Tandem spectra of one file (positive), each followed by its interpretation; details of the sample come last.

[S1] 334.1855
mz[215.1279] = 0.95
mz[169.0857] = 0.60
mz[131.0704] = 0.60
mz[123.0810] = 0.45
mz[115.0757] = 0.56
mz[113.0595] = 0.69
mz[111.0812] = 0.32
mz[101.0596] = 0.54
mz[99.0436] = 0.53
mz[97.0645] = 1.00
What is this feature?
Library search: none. Candidate ion formulas, none certain: C15H28NO7+ (score 0.46, explains 64%). Fragments with one fitting formula: 131.0704 C6H11O3+, 113.0595 C6H9O2+, 97.0645 C6H9O+. Retention 13.4 min.

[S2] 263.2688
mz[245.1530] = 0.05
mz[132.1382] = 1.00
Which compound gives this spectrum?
Best ion formula, uncertain: C14H35N2O2+. Retention 13.5 min.

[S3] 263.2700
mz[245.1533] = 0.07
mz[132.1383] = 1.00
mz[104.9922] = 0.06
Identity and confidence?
Best ion formula, uncertain: C14H35N2O2+. Retention 13.7 min.

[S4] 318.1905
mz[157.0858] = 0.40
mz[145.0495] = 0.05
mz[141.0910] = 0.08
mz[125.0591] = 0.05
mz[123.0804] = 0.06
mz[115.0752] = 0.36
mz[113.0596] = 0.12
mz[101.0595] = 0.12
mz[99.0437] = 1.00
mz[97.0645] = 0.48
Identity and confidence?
Peaks explained: 157.0858 C8H13O3+, 115.0752 C6H11O2+, 113.0596 C6H9O2+, 101.0595 C5H9O2+, 99.0437 C5H7O2+, 97.0645 C6H9O+. Likely formula C15H24O6 ([M+NH4]+, ion C15H28NO6+). Retention 13.3 min.
Candidates for C15H24O6 [M+NH4]+, with the chance of each: CC=COC1C(C2COC(C)(C)O2)OC2OC(C)(C)OC21, p=11% | other, p=89%

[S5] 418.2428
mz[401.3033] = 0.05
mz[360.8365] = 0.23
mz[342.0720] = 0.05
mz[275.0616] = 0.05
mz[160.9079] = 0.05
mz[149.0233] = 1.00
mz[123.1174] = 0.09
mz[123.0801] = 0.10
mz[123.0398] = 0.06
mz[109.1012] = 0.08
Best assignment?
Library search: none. Formula: undetermined. Fragments with one fitting formula: 123.0801 C8H11O+, 109.1012 C8H13+. Retention 13.2 min.

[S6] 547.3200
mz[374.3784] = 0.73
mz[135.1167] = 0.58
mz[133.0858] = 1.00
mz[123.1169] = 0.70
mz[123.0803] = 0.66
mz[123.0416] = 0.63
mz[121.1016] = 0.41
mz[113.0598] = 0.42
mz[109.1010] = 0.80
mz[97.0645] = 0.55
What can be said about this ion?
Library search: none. Formula: undetermined. Fragments with one fitting formula: 133.0858 C6H13O3+, 123.1169 C9H15+, 109.1010 C8H13+. Possible markers: 133.0858 (polyethylene glycol unit). Retention 13.1 min.

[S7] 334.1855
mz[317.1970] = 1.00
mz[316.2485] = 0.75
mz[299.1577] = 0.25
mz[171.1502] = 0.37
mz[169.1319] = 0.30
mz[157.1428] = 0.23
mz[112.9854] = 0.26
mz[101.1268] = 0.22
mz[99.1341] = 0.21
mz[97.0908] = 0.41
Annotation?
Composition C15H28NO7+; not identified further. This scan alone may not settle the call. Retention 13.1 min.

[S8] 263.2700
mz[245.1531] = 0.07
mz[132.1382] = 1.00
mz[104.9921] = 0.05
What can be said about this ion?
Best ion formula, uncertain: C14H35N2O2+. Retention 13.3 min.

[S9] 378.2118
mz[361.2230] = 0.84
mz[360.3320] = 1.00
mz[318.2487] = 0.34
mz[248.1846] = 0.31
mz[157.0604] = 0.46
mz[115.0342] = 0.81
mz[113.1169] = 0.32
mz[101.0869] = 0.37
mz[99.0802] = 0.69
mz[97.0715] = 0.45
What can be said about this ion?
Best ion formula, uncertain: C17H32NO8+. This scan alone may not settle the call. Retention 13.2 min.

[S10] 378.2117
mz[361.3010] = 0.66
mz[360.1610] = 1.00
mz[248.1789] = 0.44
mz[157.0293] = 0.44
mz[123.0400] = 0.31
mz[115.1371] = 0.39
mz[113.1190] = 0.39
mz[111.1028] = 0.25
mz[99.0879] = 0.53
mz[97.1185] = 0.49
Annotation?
Best ion formula, uncertain: C17H32NO8+. This scan alone may not settle the call. Retention 13.7 min.

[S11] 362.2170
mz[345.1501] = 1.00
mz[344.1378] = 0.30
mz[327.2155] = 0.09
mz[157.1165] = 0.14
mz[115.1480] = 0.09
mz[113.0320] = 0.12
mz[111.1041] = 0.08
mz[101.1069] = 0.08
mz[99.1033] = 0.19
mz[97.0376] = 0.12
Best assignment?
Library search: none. Formula: undetermined. Fragments with one fitting formula: 115.1480 C8H19+, 101.1069 C5H13N2+. Retention 13.5 min.

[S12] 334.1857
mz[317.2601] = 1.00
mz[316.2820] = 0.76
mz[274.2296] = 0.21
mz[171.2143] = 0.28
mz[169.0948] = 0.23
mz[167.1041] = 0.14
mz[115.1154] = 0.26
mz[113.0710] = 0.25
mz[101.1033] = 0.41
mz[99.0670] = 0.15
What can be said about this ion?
Composition C15H28NO7+; not identified further. This scan alone may not settle the call. Retention 13.3 min.

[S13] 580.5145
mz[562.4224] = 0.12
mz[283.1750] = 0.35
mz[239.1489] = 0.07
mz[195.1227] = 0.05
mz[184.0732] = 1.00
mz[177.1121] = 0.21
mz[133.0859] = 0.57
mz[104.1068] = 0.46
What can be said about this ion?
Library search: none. Candidate ion formulas, none certain: C36H67N3NaO+ (score 0.26, explains 63%). Fragments with one fitting formula: 133.0859 C6H13O3+, 104.1068 C5H14NO+. Possible markers: 133.0859 (polyethylene glycol unit), 104.1068 (choline). Retention 13.4 min.

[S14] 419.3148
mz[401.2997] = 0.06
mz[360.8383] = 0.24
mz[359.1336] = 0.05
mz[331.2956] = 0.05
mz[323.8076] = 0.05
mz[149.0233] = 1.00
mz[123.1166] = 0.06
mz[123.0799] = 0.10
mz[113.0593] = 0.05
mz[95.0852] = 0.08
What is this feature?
Composition C26H43O4+; not identified further. This scan alone may not settle the call. Retention 13.8 min.

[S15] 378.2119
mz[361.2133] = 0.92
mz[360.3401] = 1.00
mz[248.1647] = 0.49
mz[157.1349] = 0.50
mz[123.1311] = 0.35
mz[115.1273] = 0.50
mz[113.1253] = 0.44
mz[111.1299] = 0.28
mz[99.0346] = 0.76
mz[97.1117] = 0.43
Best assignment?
Best ion formula, uncertain: C17H32NO8+. This scan alone may not settle the call. Retention 13.6 min.

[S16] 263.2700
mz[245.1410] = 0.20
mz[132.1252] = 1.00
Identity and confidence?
Best ion formula, uncertain: C14H35N2O2+. This scan alone may not settle the call. Retention 13.4 min.

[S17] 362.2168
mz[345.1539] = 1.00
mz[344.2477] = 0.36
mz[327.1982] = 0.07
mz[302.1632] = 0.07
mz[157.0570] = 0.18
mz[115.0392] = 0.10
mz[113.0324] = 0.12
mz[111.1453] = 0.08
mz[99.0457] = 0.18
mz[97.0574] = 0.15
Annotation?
Composition C17H32NO7+; not identified further. This scan alone may not settle the call. Retention 13.6 min.

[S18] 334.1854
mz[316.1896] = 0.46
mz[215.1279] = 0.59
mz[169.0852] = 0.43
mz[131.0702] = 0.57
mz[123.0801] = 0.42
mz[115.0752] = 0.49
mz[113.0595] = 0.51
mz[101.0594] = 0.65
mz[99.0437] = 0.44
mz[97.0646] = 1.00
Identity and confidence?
Best ion formula, uncertain: C15H28NO7+. The call may need more than this one scan. Retention 13.6 min.

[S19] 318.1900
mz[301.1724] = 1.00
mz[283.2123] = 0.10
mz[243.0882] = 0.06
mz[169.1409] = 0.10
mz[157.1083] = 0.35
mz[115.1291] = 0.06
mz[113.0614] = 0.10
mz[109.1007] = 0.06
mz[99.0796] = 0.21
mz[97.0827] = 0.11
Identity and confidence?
Composition C15H28NO6+; not identified further. This scan alone may not settle the call. Much of the strong signal is not assigned to this ion. Retention 13.4 min.

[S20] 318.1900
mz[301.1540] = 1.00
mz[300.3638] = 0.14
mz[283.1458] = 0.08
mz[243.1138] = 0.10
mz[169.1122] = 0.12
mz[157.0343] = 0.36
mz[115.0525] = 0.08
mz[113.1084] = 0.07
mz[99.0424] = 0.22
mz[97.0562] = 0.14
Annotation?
Composition C15H28NO6+; not identified further. This scan alone may not settle the call. Retention 13.6 min.

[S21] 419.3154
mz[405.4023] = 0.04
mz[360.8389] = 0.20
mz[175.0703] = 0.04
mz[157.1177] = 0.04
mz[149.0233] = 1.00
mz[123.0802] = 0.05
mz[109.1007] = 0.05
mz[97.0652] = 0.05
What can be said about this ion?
Likely formula C26H42O4 ([M+H]+, ion C26H43O4+). Retention 13.3 min.
Candidates for C26H42O4 [M+H]+, with the chance of each: Diisononyl phthalate, CC(C)CCCCCCOC(=O)c1ccccc1C(=O)OCCCCCCC(C)C, p=30% | Octyl decyl phthalate, CCCCCCCCCCOC(=O)c1ccccc1C(=O)OCCCCCCCC, p=4% | other, p=66%

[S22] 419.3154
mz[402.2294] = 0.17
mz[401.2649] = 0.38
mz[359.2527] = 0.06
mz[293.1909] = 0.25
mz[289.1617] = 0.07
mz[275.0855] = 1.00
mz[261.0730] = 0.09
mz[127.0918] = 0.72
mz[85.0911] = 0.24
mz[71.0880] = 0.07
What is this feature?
Best ion formula, uncertain: C26H43O4+. This scan alone may not settle the call. Much of the strong signal is not assigned to this ion. Retention 13.5 min.

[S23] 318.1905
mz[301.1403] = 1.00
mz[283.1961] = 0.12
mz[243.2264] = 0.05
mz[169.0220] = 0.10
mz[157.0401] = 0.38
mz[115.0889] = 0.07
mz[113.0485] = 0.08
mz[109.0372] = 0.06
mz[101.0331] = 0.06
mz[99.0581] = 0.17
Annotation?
Composition C15H28NO6+; not identified further. This scan alone may not settle the call. Much of the strong signal is not assigned to this ion. Retention 13.3 min.

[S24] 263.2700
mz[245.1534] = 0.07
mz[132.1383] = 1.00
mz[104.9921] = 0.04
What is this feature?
Best ion formula, uncertain: C14H35N2O2+. Retention 13.2 min.

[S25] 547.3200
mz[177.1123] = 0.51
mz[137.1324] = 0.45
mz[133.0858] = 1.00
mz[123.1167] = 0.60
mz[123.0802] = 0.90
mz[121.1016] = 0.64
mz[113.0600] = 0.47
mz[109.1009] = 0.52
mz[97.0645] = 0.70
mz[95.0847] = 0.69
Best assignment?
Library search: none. Formula: undetermined. Fragments with one fitting formula: 133.0858 C6H13O3+, 123.0802 C8H11O+, 97.0645 C6H9O+. Possible markers: 133.0858 (polyethylene glycol unit). Retention 13.3 min.

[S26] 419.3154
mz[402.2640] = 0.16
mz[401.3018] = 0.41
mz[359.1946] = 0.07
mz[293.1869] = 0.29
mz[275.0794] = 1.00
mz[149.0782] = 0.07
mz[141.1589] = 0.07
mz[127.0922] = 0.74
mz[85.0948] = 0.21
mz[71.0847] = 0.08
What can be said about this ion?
Composition C26H43O4+; not identified further. This scan alone may not settle the call. Much of the strong signal is not assigned to this ion. Retention 13.7 min.

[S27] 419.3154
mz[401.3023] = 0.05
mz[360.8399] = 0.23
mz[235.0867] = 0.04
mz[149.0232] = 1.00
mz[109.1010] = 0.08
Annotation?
Assigned ions: 149.0232 C8H5O3+, 109.1010 C8H13+. Likely formula C26H42O4 ([M+H]+, ion C26H43O4+). Retention 13.6 min.
Candidates for C26H42O4 [M+H]+, with the chance of each: Diisononyl phthalate, CC(C)CCCCCCOC(=O)c1ccccc1C(=O)OCCCCCCC(C)C, p=30% | Octyl decyl phthalate, CCCCCCCCCCOC(=O)c1ccccc1C(=O)OCCCCCCCC, p=4% | other, p=66%

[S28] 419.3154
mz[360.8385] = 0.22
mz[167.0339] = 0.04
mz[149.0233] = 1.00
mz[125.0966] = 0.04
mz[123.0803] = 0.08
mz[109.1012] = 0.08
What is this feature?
Fragment formulas: 149.0233 C8H5O3+, 123.0803 C8H11O+, 109.1012 C8H13+. Likely formula C26H42O4 ([M+H]+, ion C26H43O4+). Retention 13.5 min.
Candidates for C26H42O4 [M+H]+, with the chance of each: Diisononyl phthalate, CC(C)CCCCCCOC(=O)c1ccccc1C(=O)OCCCCCCC(C)C, p=30% | Octyl decyl phthalate, CCCCCCCCCCOC(=O)c1ccccc1C(=O)OCCCCCCCC, p=4% | other, p=66%

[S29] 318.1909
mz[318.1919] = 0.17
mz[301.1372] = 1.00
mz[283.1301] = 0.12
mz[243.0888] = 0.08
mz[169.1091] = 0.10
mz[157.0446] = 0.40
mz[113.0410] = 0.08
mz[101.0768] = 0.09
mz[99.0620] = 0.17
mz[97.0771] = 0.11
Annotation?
Composition C15H28NO6+; not identified further. This scan alone may not settle the call. Much of the strong signal is not assigned to this ion. Retention 13.1 min.

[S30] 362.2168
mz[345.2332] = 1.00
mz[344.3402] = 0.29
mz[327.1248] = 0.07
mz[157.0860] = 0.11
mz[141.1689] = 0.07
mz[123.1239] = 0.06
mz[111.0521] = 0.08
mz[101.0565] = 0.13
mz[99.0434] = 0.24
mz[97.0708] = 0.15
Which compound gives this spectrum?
Composition C17H32NO7+; not identified further. This scan alone may not settle the call. Retention 13.3 min.

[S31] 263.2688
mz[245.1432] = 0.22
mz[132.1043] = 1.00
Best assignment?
Best ion formula, uncertain: C14H35N2O2+. This scan alone may not settle the call. Much of the strong signal is not assigned to this ion. Retention 13.5 min.

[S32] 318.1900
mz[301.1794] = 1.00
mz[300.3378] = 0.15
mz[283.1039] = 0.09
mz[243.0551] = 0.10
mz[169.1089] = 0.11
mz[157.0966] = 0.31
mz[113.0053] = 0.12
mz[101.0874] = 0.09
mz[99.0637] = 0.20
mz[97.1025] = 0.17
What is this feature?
Composition C15H28NO6+; not identified further. This scan alone may not settle the call. Much of the strong signal is not assigned to this ion. Retention 13.7 min.

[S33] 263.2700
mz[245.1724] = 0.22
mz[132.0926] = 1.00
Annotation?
Best ion formula, uncertain: C14H35N2O2+. This scan alone may not settle the call. Retention 13.7 min.

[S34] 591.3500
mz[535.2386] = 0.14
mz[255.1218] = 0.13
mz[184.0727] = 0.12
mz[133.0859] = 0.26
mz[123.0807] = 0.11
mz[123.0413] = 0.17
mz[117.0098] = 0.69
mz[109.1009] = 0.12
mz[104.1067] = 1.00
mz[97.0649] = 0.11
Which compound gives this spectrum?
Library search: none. Formula: undetermined. Fragments with one fitting formula: 133.0859 C6H13O3+, 109.1009 C8H13+, 104.1067 C5H14NO+. Possible markers: 133.0859 (polyethylene glycol unit), 104.1067 (choline). Retention 13.0 min.

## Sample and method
Acquired on: LTQ Velos ETD
This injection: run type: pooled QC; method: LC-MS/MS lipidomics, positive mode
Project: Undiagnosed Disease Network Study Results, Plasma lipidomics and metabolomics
